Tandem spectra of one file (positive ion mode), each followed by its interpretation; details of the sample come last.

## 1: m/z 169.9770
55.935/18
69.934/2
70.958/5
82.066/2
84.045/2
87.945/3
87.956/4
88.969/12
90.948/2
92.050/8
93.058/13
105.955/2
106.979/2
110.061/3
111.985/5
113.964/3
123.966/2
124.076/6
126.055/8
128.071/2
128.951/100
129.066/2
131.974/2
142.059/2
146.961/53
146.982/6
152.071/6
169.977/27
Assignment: Likely inorganic or metal-containing ion. RT 360 s.

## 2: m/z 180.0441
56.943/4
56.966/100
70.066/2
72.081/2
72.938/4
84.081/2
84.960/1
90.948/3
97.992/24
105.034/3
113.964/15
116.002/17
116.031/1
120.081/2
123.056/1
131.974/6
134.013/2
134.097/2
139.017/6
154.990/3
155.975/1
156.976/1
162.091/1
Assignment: Probably not a sample metabolite as such: calcium adduct ion, CaC6H10N3O+. RT 360 s.

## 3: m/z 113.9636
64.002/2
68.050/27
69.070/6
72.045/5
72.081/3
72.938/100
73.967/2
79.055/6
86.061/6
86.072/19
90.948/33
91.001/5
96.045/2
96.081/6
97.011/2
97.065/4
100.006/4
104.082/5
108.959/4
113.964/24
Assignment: Probably not a sample metabolite as such: iron adduct ion, FeC2H4NO+. RT 361 s.

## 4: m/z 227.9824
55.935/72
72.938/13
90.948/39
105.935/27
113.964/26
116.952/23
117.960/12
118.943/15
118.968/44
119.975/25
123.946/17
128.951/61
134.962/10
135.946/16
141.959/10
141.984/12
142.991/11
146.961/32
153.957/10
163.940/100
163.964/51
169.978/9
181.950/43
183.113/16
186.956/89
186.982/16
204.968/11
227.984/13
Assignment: Likely inorganic or metal-containing ion. RT 361 s.

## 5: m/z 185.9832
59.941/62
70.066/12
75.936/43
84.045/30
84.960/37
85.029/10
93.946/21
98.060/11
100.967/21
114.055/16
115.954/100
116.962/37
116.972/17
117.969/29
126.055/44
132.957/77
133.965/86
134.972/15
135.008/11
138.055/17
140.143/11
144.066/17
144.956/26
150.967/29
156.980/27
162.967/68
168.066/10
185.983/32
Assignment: Likely inorganic or metal-containing ion. RT 361 s.

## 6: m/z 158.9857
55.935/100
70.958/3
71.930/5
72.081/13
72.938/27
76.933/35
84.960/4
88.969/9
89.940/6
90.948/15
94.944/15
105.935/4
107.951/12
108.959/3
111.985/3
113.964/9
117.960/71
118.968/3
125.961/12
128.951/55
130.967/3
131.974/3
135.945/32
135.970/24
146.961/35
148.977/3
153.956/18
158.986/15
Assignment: Likely inorganic or metal-containing ion. RT 360 s.

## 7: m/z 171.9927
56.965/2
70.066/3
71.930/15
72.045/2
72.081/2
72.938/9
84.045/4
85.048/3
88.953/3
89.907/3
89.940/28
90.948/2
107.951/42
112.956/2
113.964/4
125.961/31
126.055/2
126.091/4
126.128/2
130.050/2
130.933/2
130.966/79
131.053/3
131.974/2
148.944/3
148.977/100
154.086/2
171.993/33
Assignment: Likely inorganic or metal-containing ion. RT 362 s.

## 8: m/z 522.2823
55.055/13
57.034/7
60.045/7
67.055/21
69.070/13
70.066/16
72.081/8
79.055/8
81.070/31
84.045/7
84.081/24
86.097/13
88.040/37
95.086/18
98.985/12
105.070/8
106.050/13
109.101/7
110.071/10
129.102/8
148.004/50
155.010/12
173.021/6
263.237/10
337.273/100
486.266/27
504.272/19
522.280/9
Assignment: Tentatively the lipid LPS 18:2 (C24H44NO9P, [M+H]+). A better scan would help confirm this. RT 359 s.
Fragment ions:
- 55.055 C4H7+
- 57.034 C3H5O+
- 60.045 C2H6NO+
- 67.055 C5H7+
- 69.070 C5H9+
- 70.066 C4H8N+
- 72.081 C4H10N+
- 79.055 C6H7+
- 81.070 C6H9+
- 84.045 C4H6NO+
- 84.081 C5H10N+
- 86.097 C5H12N+
- 88.040 C3H6NO2+
- 95.086 C7H11+
- 98.985 H4O4P+
- 105.070 C8H9+
- 106.050 C3H8NO3+
- 109.101 C8H13+
- 155.010 C3H8O5P+
- 173.021 C3H10O6P+
- 263.237 C18H31O+
- 337.273 C21H37O3+
- 486.266 C24H41NO7P+ loss of 2 H2O
- 504.272 C24H43NO8P+ loss of H2O
- 522.280 C24H45NO9P+ (precursor)

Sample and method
Species: Golden Syrian hamster
Mass spectrometer: Q Exactive Plus
Preparation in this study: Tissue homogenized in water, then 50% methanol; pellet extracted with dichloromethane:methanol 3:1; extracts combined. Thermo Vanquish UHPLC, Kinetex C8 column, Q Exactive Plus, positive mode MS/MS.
Material: gut
Health: infected with Leishmania donovani
Method: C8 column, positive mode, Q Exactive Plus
Treatment: no antibiotics
Study: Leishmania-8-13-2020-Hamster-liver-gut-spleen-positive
